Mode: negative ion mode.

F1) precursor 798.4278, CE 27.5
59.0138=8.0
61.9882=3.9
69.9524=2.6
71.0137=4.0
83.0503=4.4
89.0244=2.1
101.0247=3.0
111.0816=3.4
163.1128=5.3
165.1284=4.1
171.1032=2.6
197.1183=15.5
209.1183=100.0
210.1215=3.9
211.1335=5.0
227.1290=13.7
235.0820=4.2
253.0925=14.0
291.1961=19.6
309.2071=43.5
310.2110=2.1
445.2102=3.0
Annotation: Small ions: 163.1128 C11H15O-, 59.0138 C2H3O2-.

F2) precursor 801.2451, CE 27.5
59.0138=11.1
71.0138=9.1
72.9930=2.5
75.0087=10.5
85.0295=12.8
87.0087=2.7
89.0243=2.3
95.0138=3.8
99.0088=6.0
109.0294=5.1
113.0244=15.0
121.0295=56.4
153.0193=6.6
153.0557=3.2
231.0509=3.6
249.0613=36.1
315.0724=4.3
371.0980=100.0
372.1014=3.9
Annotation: Best ion formula, uncertain: C35H45O21-. (p = 0.84).

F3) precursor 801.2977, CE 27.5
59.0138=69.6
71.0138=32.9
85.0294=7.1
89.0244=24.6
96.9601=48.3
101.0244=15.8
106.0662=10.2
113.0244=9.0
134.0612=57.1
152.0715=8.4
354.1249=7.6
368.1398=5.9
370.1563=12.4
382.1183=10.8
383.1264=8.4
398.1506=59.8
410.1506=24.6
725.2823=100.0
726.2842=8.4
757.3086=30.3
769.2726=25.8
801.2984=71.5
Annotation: Precursor loses CH4O to 769.2726, CO2 to 757.3086. Small ions: 152.0715 C8H10NO2-, 113.0244 C5H5O3-, 106.0662 C7H8N-, 101.0244 C4H5O3-, 89.0244 C3H5O3-, 85.0294 C4H5O2-, 71.0138 C3H3O2-, 59.0138 C2H3O2-. Often a marker: 89.0244 (lactate); isomers are possible.

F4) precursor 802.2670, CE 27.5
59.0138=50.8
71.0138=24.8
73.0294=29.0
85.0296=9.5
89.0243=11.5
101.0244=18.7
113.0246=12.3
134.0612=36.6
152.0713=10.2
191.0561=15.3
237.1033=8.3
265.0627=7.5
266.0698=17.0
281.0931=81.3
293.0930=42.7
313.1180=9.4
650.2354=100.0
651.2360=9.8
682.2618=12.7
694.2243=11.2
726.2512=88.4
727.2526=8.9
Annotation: Small ions: 113.0246 C5H5O3-, 101.0244 C4H5O3-, 89.0243 C3H5O3-, 85.0296 C4H5O2-, 73.0294 C3H5O2-, 71.0138 C3H3O2-, 59.0138 C2H3O2-.

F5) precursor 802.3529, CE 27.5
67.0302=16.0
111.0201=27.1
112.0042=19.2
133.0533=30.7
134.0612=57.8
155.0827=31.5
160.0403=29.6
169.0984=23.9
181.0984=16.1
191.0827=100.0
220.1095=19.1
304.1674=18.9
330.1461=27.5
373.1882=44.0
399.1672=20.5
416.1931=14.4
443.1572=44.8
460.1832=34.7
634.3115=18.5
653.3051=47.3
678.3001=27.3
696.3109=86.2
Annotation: Small ions: 169.0984 C8H13N2O2-, 155.0827 C7H11N2O2-, 112.0042 C4H2NO3-, 111.0201 C4H3N2O2-, 67.0302 C3H3N2-.

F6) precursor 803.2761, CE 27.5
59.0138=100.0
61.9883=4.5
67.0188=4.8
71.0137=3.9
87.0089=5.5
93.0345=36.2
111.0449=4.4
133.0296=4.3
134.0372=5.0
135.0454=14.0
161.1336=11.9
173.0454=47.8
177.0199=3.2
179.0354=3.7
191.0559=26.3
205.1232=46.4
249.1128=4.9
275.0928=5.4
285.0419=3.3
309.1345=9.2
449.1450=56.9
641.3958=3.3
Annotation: Small ions: 161.1336 C12H17-, 93.0345 C6H5O-, 87.0089 C3H3O3-, 59.0138 C2H3O2-. Often a marker: 93.0345 (phenolate); isomers are possible.

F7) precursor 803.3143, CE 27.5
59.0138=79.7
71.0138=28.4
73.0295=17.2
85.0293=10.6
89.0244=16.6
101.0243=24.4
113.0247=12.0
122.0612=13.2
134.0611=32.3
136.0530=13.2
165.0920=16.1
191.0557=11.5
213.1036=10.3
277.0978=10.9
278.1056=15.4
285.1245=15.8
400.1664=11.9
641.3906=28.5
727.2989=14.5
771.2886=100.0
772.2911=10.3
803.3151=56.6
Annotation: Precursor loses CH4O to 771.2886. Likely Ep-PxB-5, C=CC1=C(C)C(=Cc2[nH]c(C3c4[nH]c(Cc5[nH]c(C=O)c(C)c5CCOC5OC(CO)C(O)C(O)C5O)c(C)c4C(=O)C3C(=O)OC)c(CCC(=O)O)c2C)NC1=O or a close isomer (C41H48N4O13, [M-H]-). Class: Tetrapyrroles and derivatives. (p = 0.83).
Structure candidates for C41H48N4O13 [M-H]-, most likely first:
  49% Ep-PxB-5, C=CC1=C(C)C(=Cc2[nH]c(C3c4[nH]c(Cc5[nH]c(C=O)c(C)c5CCOC5OC(CO)C(O)C(O)C5O)c(C)c4C(=O)C3C(=O)OC)c(CCC(=O)O)c2C)NC1=O
  51% other

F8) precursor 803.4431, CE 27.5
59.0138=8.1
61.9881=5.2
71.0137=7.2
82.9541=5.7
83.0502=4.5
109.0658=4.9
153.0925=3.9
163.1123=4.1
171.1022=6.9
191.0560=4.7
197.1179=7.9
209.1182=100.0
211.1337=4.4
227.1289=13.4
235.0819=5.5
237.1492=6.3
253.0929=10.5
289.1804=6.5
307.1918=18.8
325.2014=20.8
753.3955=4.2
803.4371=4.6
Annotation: Small ions: 71.0137 C3H3O2-, 59.0138 C2H3O2-.

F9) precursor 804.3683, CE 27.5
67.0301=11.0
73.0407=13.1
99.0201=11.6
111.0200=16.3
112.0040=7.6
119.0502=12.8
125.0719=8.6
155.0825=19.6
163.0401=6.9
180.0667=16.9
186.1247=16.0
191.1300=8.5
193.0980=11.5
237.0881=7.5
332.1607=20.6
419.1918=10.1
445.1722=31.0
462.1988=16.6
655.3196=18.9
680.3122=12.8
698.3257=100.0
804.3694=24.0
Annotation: Small ions: 155.0825 C7H11N2O2-, 125.0719 C6H9N2O-, 112.0040 C4H2NO3-, 111.0200 C4H3N2O2-, 99.0201 C3H3N2O2-, 73.0407 C2H5N2O-, 67.0301 C3H3N2-.

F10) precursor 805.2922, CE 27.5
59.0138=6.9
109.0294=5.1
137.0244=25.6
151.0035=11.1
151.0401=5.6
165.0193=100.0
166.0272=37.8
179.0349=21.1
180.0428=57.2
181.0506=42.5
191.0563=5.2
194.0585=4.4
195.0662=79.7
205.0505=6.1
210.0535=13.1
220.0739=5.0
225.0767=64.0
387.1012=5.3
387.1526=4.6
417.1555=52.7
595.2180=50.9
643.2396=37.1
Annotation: Precursor loses C6H10O5 to 643.2396. [M-H]- of C39H50O18; a weak lead is COc1cc(C(O)C(CO)Oc2c(OC)cc(C3OCC4C(c5cc(OC)c(OC6OC(CO)C(O)C(O)C6O)c(OC)c5)OCC34)cc2OC)cc(OC)c1O or something close to it. Class: Lignan glycosides. (p = 0.52).

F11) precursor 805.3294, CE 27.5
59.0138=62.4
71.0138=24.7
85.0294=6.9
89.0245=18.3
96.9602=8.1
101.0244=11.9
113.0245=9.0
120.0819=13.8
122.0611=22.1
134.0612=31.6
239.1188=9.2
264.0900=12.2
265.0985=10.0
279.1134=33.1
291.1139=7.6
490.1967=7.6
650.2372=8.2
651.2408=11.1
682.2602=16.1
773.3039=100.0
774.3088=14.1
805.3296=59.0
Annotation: Precursor loses CH4O to 773.3039. [M-H]- of C41H50N4O13; a weak lead is C=CC1=C(C)C(Cc2[nH]c(C3c4[nH]c(Cc5[nH]c(C=O)c(C)c5CCOC5OC(CO)C(O)C(O)C5O)c(C)c4C(=O)C3C(=O)OC)c(CCC(=O)O)c2C)NC1=O or something close to it. (p = 0.62).
Structure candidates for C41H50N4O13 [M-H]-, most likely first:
  62% C=CC1=C(C)C(Cc2[nH]c(C3c4[nH]c(Cc5[nH]c(C=O)c(C)c5CCOC5OC(CO)C(O)C(O)C5O)c(C)c4C(=O)C3C(=O)OC)c(CCC(=O)O)c2C)NC1=O
  38% other

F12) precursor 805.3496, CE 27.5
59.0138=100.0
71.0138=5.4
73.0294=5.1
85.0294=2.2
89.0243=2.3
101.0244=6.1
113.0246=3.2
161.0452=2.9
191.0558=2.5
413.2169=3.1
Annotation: Best ion formula, uncertain: C37H57O19-. (p = 0.51).

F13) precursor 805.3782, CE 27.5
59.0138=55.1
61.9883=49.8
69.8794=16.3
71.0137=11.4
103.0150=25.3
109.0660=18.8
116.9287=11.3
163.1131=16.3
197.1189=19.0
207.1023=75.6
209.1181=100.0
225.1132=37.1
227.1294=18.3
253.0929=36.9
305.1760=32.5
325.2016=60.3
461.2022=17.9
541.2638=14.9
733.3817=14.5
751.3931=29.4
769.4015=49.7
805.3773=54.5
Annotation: Precursor loses HCl to 769.4015. Small ions: 163.1131 C11H15O-, 109.0660 C7H9O-, 71.0137 C3H3O2-, 59.0138 C2H3O2-.

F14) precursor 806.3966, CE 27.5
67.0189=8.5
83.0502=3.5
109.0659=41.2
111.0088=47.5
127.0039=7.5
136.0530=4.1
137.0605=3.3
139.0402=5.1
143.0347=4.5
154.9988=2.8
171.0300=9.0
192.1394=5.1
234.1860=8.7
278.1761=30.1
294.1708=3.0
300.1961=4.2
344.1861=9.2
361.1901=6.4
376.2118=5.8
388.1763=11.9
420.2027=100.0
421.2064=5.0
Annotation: Small ions: 171.0300 C7H7O5-, 139.0402 C7H7O3-, 127.0039 C5H3O4-, 111.0088 C5H3O3-, 109.0659 C7H9O-, 67.0189 C4H3O-.

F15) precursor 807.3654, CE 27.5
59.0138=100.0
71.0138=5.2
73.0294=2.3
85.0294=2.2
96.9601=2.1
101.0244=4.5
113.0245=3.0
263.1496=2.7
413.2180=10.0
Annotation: Small ions: 71.0138 C3H3O2-, 59.0138 C2H3O2-.

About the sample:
Species named by the depositors: Stemona japonica
Acquired on: Q Exactive
Study: Reference metabolome of Stemona japonica, several tissues, redundant spectra removed
